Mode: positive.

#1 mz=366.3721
strong (>30%): 55.054 [C4H7+] 57.069 [C4H9+] 69.069 [C5H9+] 71.085 [C5H11+] 81.069 [C6H9+] 83.085 [C6H11+] 95.085 [C7H11+] 97.100 [C7H13+] 109.100 [C8H13+] 111.116 [C8H15+] 135.116 [C10H15+] 366.372 [C24H48NO+ (precursor)]
medium (5-30%): 67.054 [C5H7+] 85.100 [C6H13+] 86.059 [C4H8NO+] 93.069 [C7H9+] 97.064 [C6H9O+] 100.075 [C5H10NO+] 107.085 [C8H11+] 111.080 [C7H11O+] 114.090 [C6H12NO+] 121.100 [C9H13+] 123.116 [C9H15+] 125.095 [C8H13O+] 128.106 [C7H14NO+] 149.131 [C11H17+] 331.335 [C24H43+ loss of H2O + NH3] 349.345 [C24H45O+ loss of NH3]
Which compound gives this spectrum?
Likely formula C24H47NO ([M+H]+, ion C24H48NO+). Likely class: Fatty Acyls. Retention time: 15.9 min.

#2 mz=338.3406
strong (>30%): 55.054 [C4H7+] 57.069 [C4H9+] 67.054 [C5H7+] 69.069 [C5H9+] 81.069 [C6H9+] 83.085 [C6H11+] 95.085 [C7H11+] 97.100 [C7H13+] 142.938 338.342 [C22H44NO+ (precursor)]
medium (5-30%): 57.033 [C3H5O+] 71.085 [C5H11+] 79.054 [C6H7+] 85.100 [C6H13+] 93.069 [C7H9+] 97.064 [C6H9O+] 107.085 [C8H11+] 109.100 [C8H13+] 111.080 [C7H11O+] 111.116 [C8H15+] 114.090 [C6H12NO+] 121.100 [C9H13+] 123.116 [C9H15+] 135.116 [C10H15+] 139.111 [C9H15O+ loss of C13H29N] 149.132 [C11H17+ loss of C11H27NO] 303.303 [C22H39+ loss of H2O + NH3] 321.315
What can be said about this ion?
A weak lead: FA 22:1 amide, C22H43NO, [M+H]+. Retention time: 15.9 min.

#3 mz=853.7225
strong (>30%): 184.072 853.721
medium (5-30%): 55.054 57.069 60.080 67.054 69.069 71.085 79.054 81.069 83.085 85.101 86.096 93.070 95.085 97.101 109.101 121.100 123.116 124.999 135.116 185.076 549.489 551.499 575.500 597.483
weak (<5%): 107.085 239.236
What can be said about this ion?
Small ions: 135.116 C10H15+, 123.116 C9H15+, 121.100 C9H13+, 109.101 C8H13+, 97.101 C7H13+, 95.085 C7H11+, 93.070 C7H9+, 86.096 C5H12N+, 85.101 C6H13+, 83.085 C6H11+, 81.069 C6H9+, 79.054 C6H7+, 71.085 C5H11+, 69.069 C5H9+, 67.054 C5H7+, 60.080 C3H10N+, 57.069 C4H9+, 55.054 C4H7+. No formula scored well. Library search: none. Retention time: 15.9 min.

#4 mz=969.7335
strong (>30%): 335.218 [C18H32NaO4+] 671.484 969.734 [C57H102NaO10+ (precursor)]
medium (5-30%): 55.054 [C4H7+] 67.054 [C5H7+] 69.069 [C5H9+] 79.053 [C6H7+] 81.069 [C6H9+] 83.085 [C6H11+] 93.069 [C7H9+] 95.085 [C7H11+] 109.100 [C8H13+] 184.072 [C9H12O4+•] 321.239 [C18H34NaO3+] 375.250 [C23H35O4+] 657.503
weak (<5%): 57.069 [C4H9+] 121.100 [C9H13+]
Annotation?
Tentative composition C57H102NaO10+. Retention time: 15.9 min.

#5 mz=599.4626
strong (>30%): 67.054 [C5H7+] 69.069 [C5H9+] 81.069 [C6H9+] 93.069 [C7H9+] 95.085 [C7H11+] 109.100 [C8H13+] 321.239 [C20H33O3+]
medium (5-30%): 55.054 [C4H7+] 57.069 [C4H9+] 71.085 [C5H11+] 79.054 [C6H7+] 83.085 [C6H11+] 91.054 [C7H7+] 97.101 [C7H13+] 105.069 [C8H9+] 107.085 [C8H11+] 119.085 [C9H11+] 121.100 [C9H13+] 123.116 [C9H15+] 133.100 [C10H13+] 135.116 [C10H15+] 137.132 [C10H17+] 147.116 [C11H15+] 149.132 [C11H17+] 161.132 [C12H17+] 263.236 313.273 319.224 [C20H31O3+]
Annotation?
Tentative composition C36H64NaO5+. Retention time: 16.0 min.

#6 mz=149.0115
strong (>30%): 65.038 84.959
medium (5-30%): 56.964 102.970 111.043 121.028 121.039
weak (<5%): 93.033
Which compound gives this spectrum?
Probably not a sample metabolite as such: calcium adduct ion, CaC3H9O4+. This scan alone may not settle the call. Retention time: 16.0 min.

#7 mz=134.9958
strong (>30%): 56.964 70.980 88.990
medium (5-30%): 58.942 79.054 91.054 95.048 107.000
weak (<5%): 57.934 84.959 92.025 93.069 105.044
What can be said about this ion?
Probably not a sample metabolite as such: calcium adduct ion, CaC2H7O4+. Retention time: 16.0 min.

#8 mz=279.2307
strong (>30%): 67.054 [C5H7+] 81.069 [C6H9+ loss of C12H22O2] 95.085 [C7H11+ loss of C11H20O2] 149.022
medium (5-30%): 55.054 [C4H7+] 56.964 57.070 [C4H9+] 69.069 [C5H9+] 71.085 [C5H11+] 79.054 [C6H7+] 83.085 [C6H11+ loss of C12H20O2] 84.959 93.069 [C7H9+ loss of C11H22O2] 97.064 [C6H9O+ loss of C12H22O] 107.085 [C8H11+ loss of C10H20O2] 109.100 [C8H13+ loss of C10H18O2] 119.085 [C9H11+ loss of C9H20O2] 121.100 [C9H13+ loss of C9H18O2] 123.116 [C9H15+ loss of C9H16O2] 135.116 [C10H15+ loss of C8H16O2] 173.012 219.056 279.230 [C18H31O2+ (precursor)]
weak (<5%): 105.069 [C8H9+ loss of C10H22O2] 131.086 [C10H11+ loss of C8H20O2] 137.132 [C10H17+ loss of C8H14O2] 149.131 [C11H17+ loss of C7H14O2] 201.045
Annotation?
Composition C18H31O2+; not identified further. Likely class: Fatty Acyls. Retention time: 16.0 min.

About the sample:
Organism or sample type: Homo sapiens
Mass spectrometer: Orbitrap Fusion Lumos
Study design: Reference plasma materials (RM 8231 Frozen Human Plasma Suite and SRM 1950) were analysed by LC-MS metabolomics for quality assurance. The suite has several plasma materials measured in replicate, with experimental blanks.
Method: C18 HSS T3, positive mode
Extract: cold ethanol protein precipitation
Material: plasma (NIST SRM 1950)
Project: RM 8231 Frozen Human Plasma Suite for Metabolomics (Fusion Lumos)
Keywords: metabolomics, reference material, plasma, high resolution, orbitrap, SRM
